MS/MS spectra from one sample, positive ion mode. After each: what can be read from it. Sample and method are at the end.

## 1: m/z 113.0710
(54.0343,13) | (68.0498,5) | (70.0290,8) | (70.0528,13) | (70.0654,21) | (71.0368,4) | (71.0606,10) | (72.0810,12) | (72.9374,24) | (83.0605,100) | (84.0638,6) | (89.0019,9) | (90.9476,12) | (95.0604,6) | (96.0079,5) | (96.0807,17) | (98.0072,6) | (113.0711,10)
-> C5H9N2O+; most likely C5H8N2O as [M+H]+. No structure assigned. Elutes at 323 s.
Peak assignments: 113.0711 C5H9N2O+ (precursor); 95.0604 C5H7N2+; 83.0605 C4H7N2+; 71.0606 C3H7N2+; 70.0654 C4H8N+; 70.0290 C3H4NO+; 68.0498 C4H6N+; 54.0343 C3H4N+

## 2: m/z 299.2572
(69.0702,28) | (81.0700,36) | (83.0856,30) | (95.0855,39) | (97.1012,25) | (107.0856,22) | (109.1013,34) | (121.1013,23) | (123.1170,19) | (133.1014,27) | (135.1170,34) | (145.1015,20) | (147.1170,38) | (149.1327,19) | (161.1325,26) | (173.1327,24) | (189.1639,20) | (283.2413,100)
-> Tentative composition C18H35O3+. A better scan would help confirm this. Elutes at 322 s.
Chance of each structure for C18H34O3 [M+H]+: FA 18:1+1O, CCCCCCCCC1OC1CCCCCCCC(=O)O 0.05; none of these 0.95
Peak assignments: 161.1325 C12H17+; 149.1327 C11H17+; 147.1170 C11H15+; 145.1015 C11H13+; 135.1170 C10H15+; 133.1014 C10H13+; 123.1170 C9H15+; 121.1013 C9H13+; 109.1013 C8H13+; 107.0856 C8H11+; 97.1012 C7H13+; 95.0855 C7H11+; 83.0856 C6H11+; 81.0700 C6H9+; 69.0702 C5H9+

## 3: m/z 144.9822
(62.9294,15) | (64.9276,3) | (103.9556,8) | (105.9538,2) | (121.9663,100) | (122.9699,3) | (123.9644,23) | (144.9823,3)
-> Reads as inorganic or metal-containing ion. Elutes at 318 s.

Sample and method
Species: Mus musculus
Acquired on: Q-Exactive
Preparation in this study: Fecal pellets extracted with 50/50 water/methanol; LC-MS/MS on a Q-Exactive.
Medium: high-fat diet
Material: feces
Genotype: LDLR knockout
Time: collection 5
Treatment: intermittent hypoxia (IHH)
Setting: In chamber
Latitude and longitude as deposited: 32.84 N, 117.26 W
Dose: 8 weeks
Extract: 50/50 water/methanol
Cage: 2
Dataset: Mouse Fecal Metabolites
